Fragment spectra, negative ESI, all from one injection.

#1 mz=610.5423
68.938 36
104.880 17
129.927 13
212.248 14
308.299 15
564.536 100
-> Ion formula probably C37H72NO5-. Class: Sphingolipids. Confidence 0.87. It comes off at 12.6 min. Energy setting: 40.
Peaks: 564.536 = C36H70NO3- (CH2O2 lost)

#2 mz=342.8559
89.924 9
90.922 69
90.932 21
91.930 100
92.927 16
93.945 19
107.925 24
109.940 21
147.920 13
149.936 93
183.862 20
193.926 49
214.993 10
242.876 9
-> Likely inorganic or metal-containing ion. Confidence 0.80. It comes off at 12.6 min. Energy setting: 40.

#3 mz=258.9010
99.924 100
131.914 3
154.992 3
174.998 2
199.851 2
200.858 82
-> Likely inorganic or metal-containing ion. Confidence 0.80. It comes off at 12.7 min. Energy setting: 40.

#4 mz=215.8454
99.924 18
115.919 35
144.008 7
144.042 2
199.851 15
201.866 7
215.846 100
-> Likely inorganic or metal-containing ion. Confidence 0.80. It comes off at 12.8 min. Energy setting: 40.

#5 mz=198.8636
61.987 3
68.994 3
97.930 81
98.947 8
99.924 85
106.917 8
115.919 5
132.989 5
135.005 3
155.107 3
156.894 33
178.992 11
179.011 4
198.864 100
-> Likely inorganic or metal-containing ion. Confidence 0.80. It comes off at 12.8 min. Energy setting: 40.

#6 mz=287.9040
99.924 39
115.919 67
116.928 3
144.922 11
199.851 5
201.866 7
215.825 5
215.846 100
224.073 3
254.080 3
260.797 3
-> Likely inorganic or metal-containing ion. Confidence 0.80. It comes off at 12.8 min. Energy setting: 40.

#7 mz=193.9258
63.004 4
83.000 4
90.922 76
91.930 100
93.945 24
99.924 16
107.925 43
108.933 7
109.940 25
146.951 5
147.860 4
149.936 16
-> Likely inorganic or metal-containing ion. Confidence 0.80. It comes off at 12.9 min. Energy setting: 40.

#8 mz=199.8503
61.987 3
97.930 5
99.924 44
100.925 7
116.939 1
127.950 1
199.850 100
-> Likely inorganic or metal-containing ion. Confidence 0.80. It comes off at 12.9 min. Energy setting: 40.

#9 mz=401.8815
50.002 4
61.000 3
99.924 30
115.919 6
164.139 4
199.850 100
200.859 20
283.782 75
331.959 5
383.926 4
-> Likely inorganic or metal-containing ion. Confidence 0.80. It comes off at 12.9 min. Energy setting: 40.

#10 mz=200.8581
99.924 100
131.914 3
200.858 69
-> Likely inorganic or metal-containing ion. Confidence 0.80. It comes off at 12.9 min. Energy setting: 40.

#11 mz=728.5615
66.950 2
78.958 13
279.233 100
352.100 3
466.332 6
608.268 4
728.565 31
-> Likely formula C41H80NO7P ([M-H]-, ion C41H79NO7P-). Confidence 1.00. It comes off at 12.9 min. Energy setting: 40.
Peaks: 279.233 = C18H31O2-; 728.565 = C41H79NO7P- (precursor)

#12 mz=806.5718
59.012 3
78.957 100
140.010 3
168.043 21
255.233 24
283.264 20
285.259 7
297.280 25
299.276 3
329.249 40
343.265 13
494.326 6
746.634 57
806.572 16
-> Ion formula probably C46H81NO8P-. The spectrum may be mixed. It comes off at 13.0 min. Energy setting: 40.

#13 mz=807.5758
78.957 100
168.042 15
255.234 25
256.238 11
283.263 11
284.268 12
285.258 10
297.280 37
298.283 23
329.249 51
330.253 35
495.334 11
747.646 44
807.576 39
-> Ion formula probably C46H81NO8P-. What was isolated is the M+1 isotope of that ion. It comes off at 13.0 min. Energy setting: 40.

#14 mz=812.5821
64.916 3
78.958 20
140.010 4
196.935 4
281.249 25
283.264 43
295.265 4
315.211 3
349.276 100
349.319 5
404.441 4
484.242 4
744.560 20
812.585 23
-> Likely formula C45H84NO9P ([M-H]-, ion C45H83NO9P-). Confidence 0.71. It comes off at 13.0 min. Energy setting: 40.
Structure candidates for C45H84NO9P [M-H]-, most likely first: CCCCCCCCCCCCCCCCCC(=O)OCC(COP(=O)(O)OCCN)OC(=O)CCCCCCCCCCc1oc(CCCCC)c(C)c1C (in silico): 0.16; something else: 0.84
Peaks: 281.249 = C18H33O2-; 283.264 = C18H35O2-; 812.585 = C45H83NO9P- (precursor)

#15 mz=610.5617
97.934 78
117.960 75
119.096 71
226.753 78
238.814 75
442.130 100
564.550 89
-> Likely inorganic or metal-containing ion. Confidence 0.65. It comes off at 13.1 min. Energy setting: 40.

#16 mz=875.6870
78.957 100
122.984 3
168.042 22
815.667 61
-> Ion formula probably C48H96N2O9P-. Some main peaks are unassigned, so the spectrum may be mixed. It comes off at 13.1 min. Energy setting: 40.

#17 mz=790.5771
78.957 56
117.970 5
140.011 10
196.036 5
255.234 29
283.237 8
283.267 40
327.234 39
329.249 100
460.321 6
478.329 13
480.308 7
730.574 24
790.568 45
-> Ion formula probably C46H81NO7P-. The spectrum may be mixed. It comes off at 13.1 min. Energy setting: 40.

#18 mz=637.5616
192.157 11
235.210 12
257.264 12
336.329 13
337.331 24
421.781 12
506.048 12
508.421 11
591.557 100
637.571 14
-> The ion is C39H74NO5-. What was isolated is the M+1 isotope of that ion. It comes off at 13.2 min. Energy setting: 40.

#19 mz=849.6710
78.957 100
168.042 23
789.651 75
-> The ion is C46H94N2O9P-. Some main peaks are unassigned, so the spectrum may be mixed. It comes off at 13.2 min. Energy setting: 40.

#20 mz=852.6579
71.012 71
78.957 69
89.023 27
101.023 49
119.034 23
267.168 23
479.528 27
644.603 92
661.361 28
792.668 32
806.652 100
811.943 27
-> Ion formula probably C49H90NO10-. It comes off at 13.2 min. Energy setting: 40.

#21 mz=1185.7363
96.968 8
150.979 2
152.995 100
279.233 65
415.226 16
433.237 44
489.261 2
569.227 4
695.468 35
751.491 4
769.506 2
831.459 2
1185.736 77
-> Likely formula C63H112O16P2 ([M-H]-, ion C63H111O16P2-). Class: Glycerophospholipids. Confidence 0.74. It comes off at 13.2 min. Energy setting: 40.
Structure candidates for C63H112O16P2 [M-H]-, most likely first: CCCCCC=CCC=CCCCCCCCC(=O)OCC(O)COP(=O)(O)OCC(O)COP(=O)(O)OCC(COC(=O)CCCCCCCC=CCC=CCCCCC)OC(=O)CCCCCCCC=CCC=CCCCCC: 0.43; 1,2,2'-trilinoleoyl-,1'-monolysocardiolipin, CCCCCC=CCC=CCCCCCCCC(=O)OCC(COP(=O)(O)OCC(O)COP(=O)(O)OCC(CO)OC(=O)CCCCCCCC=CCC=CCCCCC)OC(=O)CCCCCCCC=CCC=CCCCCC: 0.15; something else: 0.42
Peaks: 152.995 = C3H6O5P-; 279.233 = C18H31O2-; 415.226 = C28H31O3-; 433.237 = C21H38O7P-; 751.491 = C42H72O9P-; 1185.736 = C63H111O16P2- (precursor)

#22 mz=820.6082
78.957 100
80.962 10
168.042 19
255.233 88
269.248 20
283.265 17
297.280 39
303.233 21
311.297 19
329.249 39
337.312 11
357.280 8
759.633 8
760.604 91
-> The ion is C44H87NO10P-. Class: Glycerophospholipids. Confidence 0.97. The spectrum may be mixed. It comes off at 13.2 min. Energy setting: 40.
Peaks: 168.042 = C4H11NO4P-; 255.233 = C16H31O2-; 269.248 = C17H33O2-; 283.265 = C18H35O2-; 297.280 = C19H37O2-; 303.233 = C20H31O2-; 329.249 = C22H33O2-; 357.280 = C24H37O2-

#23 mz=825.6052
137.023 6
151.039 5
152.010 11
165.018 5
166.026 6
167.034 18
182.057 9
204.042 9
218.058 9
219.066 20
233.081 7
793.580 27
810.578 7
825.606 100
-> Ion formula probably C54H81O6-. Class: Prenol lipids. Confidence 0.66. It comes off at 13.2 min. Energy setting: 40.
Peaks: 165.018 = C8H5O4-; 166.026 = C8H6O4-•; 167.034 = C8H7O4-; 218.058 = C12H10O4-•; 219.066 = C12H11O4-; 233.081 = C13H13O4-; 810.578 = C53H78O6-•; 825.606 = C54H81O6- (precursor)

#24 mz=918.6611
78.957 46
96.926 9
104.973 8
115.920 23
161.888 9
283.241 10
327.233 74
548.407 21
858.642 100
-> The ion is C53H93NO9P-. It comes off at 13.2 min. Energy setting: 40.

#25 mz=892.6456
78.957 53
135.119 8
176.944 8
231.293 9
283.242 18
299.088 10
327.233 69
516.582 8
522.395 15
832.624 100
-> Probably PC O-42:6, C50H90NO7P, as [M+HCOO]-. Confidence 0.75. It comes off at 13.2 min. Energy setting: 40.
Peaks: 135.119 = C10H15-; 283.242 = C21H31-; 327.233 = C22H31O2-; 522.395 = C34H52NO3-; 832.624 = C49H87NO7P- (C2H4O2 lost)

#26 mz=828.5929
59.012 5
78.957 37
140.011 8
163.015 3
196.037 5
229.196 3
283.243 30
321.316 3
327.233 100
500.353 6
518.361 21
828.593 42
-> Likely formula C49H84NO7P ([M-H]-, ion C49H83NO7P-). Class: Glycerophospholipids. Confidence 0.98. It comes off at 13.3 min. Energy setting: 40.
Peaks: 196.037 = C5H11NO5P-; 283.243 = C21H31-; 327.233 = C22H31O2-; 518.361 = C27H53NO6P-; 828.593 = C49H83NO7P- (precursor)

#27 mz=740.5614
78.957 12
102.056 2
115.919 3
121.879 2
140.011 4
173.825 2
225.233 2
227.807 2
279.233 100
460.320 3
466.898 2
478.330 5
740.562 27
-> Ion formula probably C42H79NO7P-. It comes off at 13.3 min. Energy setting: 40.
Peaks: 279.233 = C18H31O2-; 478.330 = C24H49NO6P-; 740.562 = C42H79NO7P- (precursor)

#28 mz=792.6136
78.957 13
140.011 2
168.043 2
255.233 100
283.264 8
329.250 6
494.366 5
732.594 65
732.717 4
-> A weak lead: PC O-34:0, C42H86NO7P, [M+HCOO]-. Confidence 0.67. It comes off at 13.3 min. Energy setting: 40.
Peaks: 255.233 = C16H31O2-; 283.264 = C18H35O2-

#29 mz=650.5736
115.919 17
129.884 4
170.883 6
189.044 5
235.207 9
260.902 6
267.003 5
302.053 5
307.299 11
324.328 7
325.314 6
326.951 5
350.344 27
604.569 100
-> The ion is C40H76NO5-. It comes off at 13.3 min. Energy setting: 40.

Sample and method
Source: Mus musculus
Mass spectrometer: Thermo Q Exactive Plus Orbitrap
Treatment: transverse aortic constriction
Method: negative ion mode, reversed phase C18
Genotype: Fgf21 floxed control (wild type)
Time: 3 days post-surgery
Material: heart
Sample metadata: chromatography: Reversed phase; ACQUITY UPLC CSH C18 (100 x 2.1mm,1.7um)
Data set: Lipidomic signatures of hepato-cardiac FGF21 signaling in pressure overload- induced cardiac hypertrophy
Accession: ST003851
